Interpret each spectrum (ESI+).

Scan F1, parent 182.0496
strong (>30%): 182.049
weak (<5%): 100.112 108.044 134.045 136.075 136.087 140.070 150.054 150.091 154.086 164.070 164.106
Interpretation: Precursor loses CH4S to 134.045. Best ion formula, uncertain: C6H8N5S+. The call may need more than this one scan. tR 2.1 min.

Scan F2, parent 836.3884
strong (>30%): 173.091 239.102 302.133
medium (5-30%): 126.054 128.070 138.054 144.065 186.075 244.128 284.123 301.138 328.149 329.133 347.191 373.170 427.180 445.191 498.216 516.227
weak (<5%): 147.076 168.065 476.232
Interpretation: Fragment formulas: 302.133 C12H20N3O6+, 173.091 C7H13N2O3+. C34H58N7O17+; most likely C34H57N7O17 as [M+H]+. No structure assigned. Class: Carboxylic acids and derivatives. tR 2.2 min.

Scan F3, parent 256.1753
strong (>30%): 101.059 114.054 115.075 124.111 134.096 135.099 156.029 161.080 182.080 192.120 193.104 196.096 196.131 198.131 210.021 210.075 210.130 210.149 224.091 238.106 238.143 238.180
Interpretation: Best ion formula, uncertain: C10H26NO6+. Another ion of the same compound would help confirm this. tR 2.2 min.

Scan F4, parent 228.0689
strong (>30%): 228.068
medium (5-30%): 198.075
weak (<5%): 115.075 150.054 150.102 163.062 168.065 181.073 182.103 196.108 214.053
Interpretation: Small ions: 168.065 C8H10NO3+, 115.075 C6H11O2+. tR 2.3 min.

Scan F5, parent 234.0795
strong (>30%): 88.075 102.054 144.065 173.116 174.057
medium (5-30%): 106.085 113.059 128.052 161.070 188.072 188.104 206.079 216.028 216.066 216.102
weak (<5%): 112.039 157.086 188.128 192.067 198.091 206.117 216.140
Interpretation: Precursor loses CH2O2 to 188.072, C2H4O2 to 174.057. Small ions: 144.065 C6H10NO3+, 113.059 C6H9O2+, 106.085 C4H12NO2+, 102.054 C4H8NO2+, 88.075 C4H10NO+. Candidate ion formulas, none certain: C9H16NO4S+ (56% of fragment height). The first would be C9H15NO4S as [M+H]+. tR 2.0 min.

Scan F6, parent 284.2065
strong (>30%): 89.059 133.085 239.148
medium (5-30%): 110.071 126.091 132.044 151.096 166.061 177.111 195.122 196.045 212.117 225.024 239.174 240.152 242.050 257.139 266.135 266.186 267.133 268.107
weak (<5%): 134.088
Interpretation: Precursor loses C2H7N to 239.148. Peaks explained: 239.148 C10H23O6+, 133.085 C6H13O3+. Best ion formula, uncertain: C12H30NO6+. tR 2.2 min.

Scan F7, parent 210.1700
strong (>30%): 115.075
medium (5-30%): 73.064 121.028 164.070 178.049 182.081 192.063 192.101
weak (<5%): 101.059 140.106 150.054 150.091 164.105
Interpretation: Best ion formula, uncertain: C9H24NO4+. Another ion of the same compound would help confirm this. tR 2.0 min.

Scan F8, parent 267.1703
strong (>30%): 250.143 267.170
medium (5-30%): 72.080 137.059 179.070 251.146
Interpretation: Precursor loses NH3 to 250.143. Peaks explained: 250.143 C14H20NO3+, 179.070 C10H11O3+, 137.059 C8H9O2+, 72.080 C4H10N+. [M+H]+ of C14H22N2O3, probably COc1cc(CCC(=O)NCCCCN)ccc1O. Class: Phenols. tR 2.3 min.
Chance of each structure for C14H22N2O3 [M+H]+: COc1cc(CCC(=O)NCCCCN)ccc1O, p=74%; not listed, p=26%

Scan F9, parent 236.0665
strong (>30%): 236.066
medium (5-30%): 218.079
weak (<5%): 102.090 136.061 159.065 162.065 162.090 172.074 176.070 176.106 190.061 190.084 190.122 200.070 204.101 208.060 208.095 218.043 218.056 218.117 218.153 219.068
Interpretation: Precursor loses H2O to 218.056, CH2O2 to 190.061, C2H2O3 to 162.065. Best ion formula, uncertain: C10H10N3O4+. The call may need more than this one scan. tR 2.1 min.

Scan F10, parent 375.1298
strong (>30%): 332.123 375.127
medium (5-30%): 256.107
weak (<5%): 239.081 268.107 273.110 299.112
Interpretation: Precursor loses HNCO to 332.123. Fragments: 332.123 C16H18N3O5+, 299.112 C15H15N4O3+, 256.107 C14H14N3O2+, 239.081 C14H11N2O2+. C17H19N4O6+; most likely C17H18N4O6 as [M+H]+. No structure assigned. Class: Indoles and derivatives. tR 2.1 min.

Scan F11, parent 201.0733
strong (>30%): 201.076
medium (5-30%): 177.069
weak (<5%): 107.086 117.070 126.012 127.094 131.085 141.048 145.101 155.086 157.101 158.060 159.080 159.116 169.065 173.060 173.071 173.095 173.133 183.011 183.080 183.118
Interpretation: Small ions: 117.070 C9H9+. tR 2.0 min.

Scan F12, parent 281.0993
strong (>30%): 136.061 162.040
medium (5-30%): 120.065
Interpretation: Assigned ions: 162.040 C6H4N5O+, 136.061 C5H6N5+. Tentatively 3-hydroxy-2-(7H-purin-6-ylcarbamoylamino)butanoic acid, CC(O)C(NC(=O)Nc1ncnc2nc[nH]c12)C(=O)O (C10H12N6O4, [M+H]+). tR 2.1 min.
Chance of each structure for C10H12N6O4 [M+H]+: 3-hydroxy-2-(7H-purin-6-ylcarbamoylamino)butanoic acid, CC(O)C(NC(=O)Nc1ncnc2nc[nH]c12)C(=O)O, p=66%; not listed, p=34%

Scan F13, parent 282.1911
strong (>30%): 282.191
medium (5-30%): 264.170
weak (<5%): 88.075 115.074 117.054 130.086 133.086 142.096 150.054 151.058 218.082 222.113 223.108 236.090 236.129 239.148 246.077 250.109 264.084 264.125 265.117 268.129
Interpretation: Small ions: 142.096 C6H12N3O+, 133.086 C6H13O3+, 88.075 C4H10NO+. tR 1.9 min.

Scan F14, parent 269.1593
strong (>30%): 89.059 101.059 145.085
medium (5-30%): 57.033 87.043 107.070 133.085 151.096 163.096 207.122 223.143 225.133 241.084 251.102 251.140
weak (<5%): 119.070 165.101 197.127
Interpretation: Candidate ion formulas, none certain: C11H25O7+ (69% of fragment height). The first would be C11H24O7 as [M+H]+. Under C11H25O7+: fragment formulas: 163.096 C7H15O4+, 145.085 C7H13O3+, 133.085 C6H13O3+, 107.070 C4H11O3+, 101.059 C5H9O2+, 89.059 C4H9O2+. tR 1.9 min.

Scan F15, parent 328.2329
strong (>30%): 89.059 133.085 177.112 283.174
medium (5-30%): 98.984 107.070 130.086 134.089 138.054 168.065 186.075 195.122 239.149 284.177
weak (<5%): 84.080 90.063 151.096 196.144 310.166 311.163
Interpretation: Precursor loses C2H7N to 283.174. Tentatively CCOCCOCCOCCOCCOCCOCCO (C14H30O7, [M+NH4]+). Class: Organooxygen compounds. tR 2.3 min.
Chance of each structure for C14H30O7 [M+NH4]+: CCOCCOCCOCCOCCOCCOCCO, p=60%; not listed, p=40%

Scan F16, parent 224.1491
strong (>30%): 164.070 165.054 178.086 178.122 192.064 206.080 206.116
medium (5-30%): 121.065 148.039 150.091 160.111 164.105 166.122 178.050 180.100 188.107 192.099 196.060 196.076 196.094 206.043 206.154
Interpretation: Unassigned. tR 1.9 min.

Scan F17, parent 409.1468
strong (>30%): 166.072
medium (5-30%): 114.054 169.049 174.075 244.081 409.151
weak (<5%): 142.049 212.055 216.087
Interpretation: Candidate ion formulas, none certain: C16H21N6O7+ (97% of fragment height). The first would be C16H20N6O7 as [M+H]+. Under C16H21N6O7+: fragments: 174.075 C7H12NO4+, 169.049 C8H9O4+, 166.072 C6H8N5O+, 114.054 C5H8NO2+. tR 2.1 min.

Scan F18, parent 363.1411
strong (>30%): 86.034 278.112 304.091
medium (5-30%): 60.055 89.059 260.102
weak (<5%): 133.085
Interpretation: Composition C12H28O10P+; not identified further. A better scan would help confirm this. tR 1.9 min.

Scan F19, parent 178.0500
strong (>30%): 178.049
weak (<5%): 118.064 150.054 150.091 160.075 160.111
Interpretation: Precursor loses CO to 150.054. Best ion formula, uncertain: C9H8NO3+. May be an in-source fragment. tR 2.3 min.

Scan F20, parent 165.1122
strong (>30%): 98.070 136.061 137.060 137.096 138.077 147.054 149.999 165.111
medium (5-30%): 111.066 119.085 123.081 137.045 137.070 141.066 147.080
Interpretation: Composition C7H17O4+; not identified further. A better scan would help confirm this. tR 2.0 min.

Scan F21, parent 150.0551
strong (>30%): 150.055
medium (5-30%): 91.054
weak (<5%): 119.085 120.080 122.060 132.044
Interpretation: Precursor loses CO to 122.060. Peaks explained: 132.044 C8H6NO+, 122.060 C7H8NO+, 91.054 C7H7+. C8H8NO2+; most likely C8H7NO2 as [M+H]+. No structure assigned. tR 1.8 min.
Chance of each structure for C8H7NO2 [M+H]+: 5,6-Dihydroxyindole, Oc1cc2cc[nH]c2cc1O, p=13%; 5-Hydroxyoxindole, O=C1Cc2cc(O)ccc2N1, p=3%; 3H-indole-2,3-diol, OC1=Nc2ccccc2C1O, p=3%; not listed, p=81%

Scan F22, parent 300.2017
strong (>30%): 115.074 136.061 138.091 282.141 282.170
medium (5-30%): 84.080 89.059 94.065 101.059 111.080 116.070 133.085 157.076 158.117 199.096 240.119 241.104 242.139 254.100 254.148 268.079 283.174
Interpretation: Assigned ions: 133.085 C6H13O3+, 115.074 C6H11O2+. Best ion formula, uncertain: C12H30NO7+. tR 2.3 min.

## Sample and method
Source given for the study: environmental samples
MS platform: LTQ Orbitrap Elite
Material: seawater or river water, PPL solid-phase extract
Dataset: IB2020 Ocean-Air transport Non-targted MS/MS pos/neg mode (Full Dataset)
